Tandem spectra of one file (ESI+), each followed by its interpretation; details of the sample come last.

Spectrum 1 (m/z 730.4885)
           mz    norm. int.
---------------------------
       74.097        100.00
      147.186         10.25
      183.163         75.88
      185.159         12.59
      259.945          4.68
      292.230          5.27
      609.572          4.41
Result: By mass alone: 74.097 C4H12N+. Candidate ion formulas, none certain: C42H68NO9+ (58% of fragment height). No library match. Observed at 596 s.

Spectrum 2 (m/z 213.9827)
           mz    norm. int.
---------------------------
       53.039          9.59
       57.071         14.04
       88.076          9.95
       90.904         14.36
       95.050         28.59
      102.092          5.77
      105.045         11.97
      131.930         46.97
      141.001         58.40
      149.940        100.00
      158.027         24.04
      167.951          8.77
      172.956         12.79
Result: Reads as inorganic or metal-containing ion. This scan alone may not settle the call. Confidence 0.78. Observed at 601 s.

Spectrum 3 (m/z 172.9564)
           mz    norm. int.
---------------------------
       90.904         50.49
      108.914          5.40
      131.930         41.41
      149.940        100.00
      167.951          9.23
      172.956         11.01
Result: Reads as inorganic or metal-containing ion. Confidence 0.80. Observed at 590 s.

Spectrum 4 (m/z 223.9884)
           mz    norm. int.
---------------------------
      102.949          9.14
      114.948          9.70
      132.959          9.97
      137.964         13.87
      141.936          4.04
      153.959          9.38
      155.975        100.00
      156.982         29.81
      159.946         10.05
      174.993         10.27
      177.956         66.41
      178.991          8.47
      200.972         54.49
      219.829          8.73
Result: Reads as inorganic or metal-containing ion. Confidence 0.80. Observed at 606 s.

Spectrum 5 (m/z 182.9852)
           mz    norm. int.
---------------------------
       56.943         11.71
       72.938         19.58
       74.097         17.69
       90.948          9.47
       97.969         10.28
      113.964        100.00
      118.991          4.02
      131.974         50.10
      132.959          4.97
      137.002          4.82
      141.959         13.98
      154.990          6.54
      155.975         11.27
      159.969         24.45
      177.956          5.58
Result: Reads as inorganic or metal-containing ion. Confidence 0.80. Observed at 592 s.

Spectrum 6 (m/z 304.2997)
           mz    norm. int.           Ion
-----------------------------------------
       57.070          4.26       C4H9+
       58.066          7.10      C3H8N+
       65.909          1.35
       71.086          3.87      C5H11+
       80.050         31.20      C5H6N+
       91.055         16.91       C7H7+
      212.237          6.36 C14H30N+ loss of C7H8
      253.020          1.34
      304.300        100.00   precursor
Result: [M]+ of C21H38N; probably Benzododecinium, CCCCCCCCCCCC[N+](C)(C)Cc1ccccc1 or a near isomer. Confidence 0.70. Observed at 606 s.
Structure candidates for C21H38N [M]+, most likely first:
- Benzododecinium, CCCCCCCCCCCC[N+](C)(C)Cc1ccccc1 70%
- Cetylpyridinium, CCCCCCCCCCCCCCCC[n+]1ccccc1 6%
- other 24%

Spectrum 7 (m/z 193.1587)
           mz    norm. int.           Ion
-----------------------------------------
       55.055         10.82 C4H7+ loss of C9H14O
       57.034          5.37 C3H5O+ loss of C10H16
       57.070          9.81 C4H9+ loss of C9H12O
       59.050          8.28 C3H7O+ loss of C10H14
       67.055         10.75 C5H7+ loss of C8H14O
       69.070         11.39 C5H9+ loss of C8H12O
       71.049          6.73 C4H7O+ loss of C9H14
       81.070         27.83 C6H9+ loss of C7H12O
       83.086         27.86 C6H11+ loss of C7H10O
       85.065         17.31 C5H9O+ loss of C8H12
       91.054          6.38 C7H7+ loss of C6H14O
       93.070         31.57 C7H9+ loss of C6H12O
       95.049         11.31 C6H7O+ loss of C7H14
       95.086         50.93 C7H11+ loss of C6H10O
      105.070          9.91 C8H9+ loss of C5H12O
      107.086         38.16 C8H11+ loss of C5H10O
      109.065         18.23 C7H9O+ loss of C6H12
      109.101         50.59 C8H13+ loss of C5H8O
      119.086         29.47 C9H11+ loss of C4H10O
      121.101          9.29 C9H13+ loss of C4H8O
      123.081         30.13 C8H11O+ loss of C5H10
      123.116         12.07 C9H15+ loss of C4H6O
      133.101         24.90 C10H13+ loss of C3H8O
      135.080          5.84
      135.117         33.57 C10H15+ loss of C3H6O
      137.096         75.54 C9H13O+ loss of C4H8
      137.133          6.06 C10H17+ loss of C3H4O
      147.116         21.06 C11H15+ loss of C2H6O
      169.990          6.13
      175.148         23.62 C13H19+ loss of H2O
      193.159        100.00   precursor
Result: Likely formula C13H20O ([M+H]+, ion C13H21O+). Confidence 0.80. Observed at 598 s.
Structure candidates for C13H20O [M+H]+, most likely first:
- beta-ionone, CC(=O)C=CC1=C(C)CCCC1(C)C 29%
- 2-methyl-3-(2,6,6-trimethylcyclohex-2-en-1-yl)prop-2-enal, CC(C=O)=CC1C(C)=CCCC1(C)C 4%
- 3a,6-dimethyl-6a-propan-2-yl-3,4-dihydro-1H-pentalen-2-one, CC1=CCC2(C)CC(=O)CC12C(C)C 4%
- CC(C)=C1CCC2(C)CC(=O)CC12C 3%
- other 60%

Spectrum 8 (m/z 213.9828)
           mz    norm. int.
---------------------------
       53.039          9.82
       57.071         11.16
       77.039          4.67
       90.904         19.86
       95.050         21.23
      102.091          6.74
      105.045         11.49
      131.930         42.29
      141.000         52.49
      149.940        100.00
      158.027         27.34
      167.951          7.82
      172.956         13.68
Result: Reads as inorganic or metal-containing ion. This scan alone may not settle the call. Confidence 0.78. Observed at 595 s.

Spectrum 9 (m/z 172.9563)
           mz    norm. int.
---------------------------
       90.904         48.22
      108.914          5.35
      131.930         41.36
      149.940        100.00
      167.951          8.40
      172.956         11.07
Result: Reads as inorganic or metal-containing ion. Confidence 0.80. Observed at 596 s.

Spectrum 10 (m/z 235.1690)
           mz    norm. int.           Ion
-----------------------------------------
       57.071         35.45 C4H9+ (piece *C(C)(C)C)
       80.948          1.64
      123.044          2.28 C7H7O2+ loss of C8H16
      179.107         33.81 C11H15O2+ (piece *c1cc(C=O)cc(C(C)(C)C)c1O)
      235.169        100.00   precursor
Result: [M+H]+ of C15H22O2, probably 3,5-Ditert-butyl-4-hydroxybenzaldehyde, CC(C)(C)c1cc(C=O)cc(C(C)(C)C)c1O. Confidence 0.88. Observed at 600 s.
Structure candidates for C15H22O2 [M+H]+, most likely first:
- 3,5-Ditert-butyl-4-hydroxybenzaldehyde, CC(C)(C)c1cc(C=O)cc(C(C)(C)C)c1O 88%
- 3,5-Di-tert-butylsalicylaldehyde, CC(C)(C)c1cc(C=O)c(O)c(C(C)(C)C)c1 6%
- other 6%

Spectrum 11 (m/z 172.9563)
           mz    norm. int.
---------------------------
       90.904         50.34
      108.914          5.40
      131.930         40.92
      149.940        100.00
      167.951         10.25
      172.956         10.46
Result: Reads as inorganic or metal-containing ion. Confidence 0.80. Observed at 602 s.

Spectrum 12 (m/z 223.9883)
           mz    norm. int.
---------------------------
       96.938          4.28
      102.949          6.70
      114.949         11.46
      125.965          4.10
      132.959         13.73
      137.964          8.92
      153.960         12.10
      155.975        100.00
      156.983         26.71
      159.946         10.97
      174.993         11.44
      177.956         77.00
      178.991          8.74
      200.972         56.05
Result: Reads as inorganic or metal-containing ion. Confidence 0.80. Observed at 596 s.

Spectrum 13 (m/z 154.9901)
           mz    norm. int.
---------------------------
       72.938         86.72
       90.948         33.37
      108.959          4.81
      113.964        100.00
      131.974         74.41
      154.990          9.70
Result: Reads as inorganic or metal-containing ion. Confidence 0.80. Observed at 601 s.

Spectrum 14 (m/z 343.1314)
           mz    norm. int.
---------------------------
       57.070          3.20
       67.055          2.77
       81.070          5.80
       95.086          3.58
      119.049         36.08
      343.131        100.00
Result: By mass alone: 95.086 C7H11+, 81.070 C6H9+, 67.055 C5H7+, 57.070 C4H9+. Candidate ion formulas, none certain: C16H24O6P+ (100% of fragment height). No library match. Observed at 605 s.

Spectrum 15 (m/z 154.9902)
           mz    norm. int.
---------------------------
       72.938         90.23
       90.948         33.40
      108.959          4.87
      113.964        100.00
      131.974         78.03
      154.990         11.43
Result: Reads as inorganic or metal-containing ion. Confidence 0.80. Observed at 593 s.

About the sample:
Source given for the study: environmental samples
MS platform: Q Exactive
Study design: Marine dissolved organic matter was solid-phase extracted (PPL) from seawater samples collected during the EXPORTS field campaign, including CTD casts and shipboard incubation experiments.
Method: LC-MS/MS positive mode, Q Exactive
Material: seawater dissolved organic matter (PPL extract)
Setting: shipboard incubation experiment
Data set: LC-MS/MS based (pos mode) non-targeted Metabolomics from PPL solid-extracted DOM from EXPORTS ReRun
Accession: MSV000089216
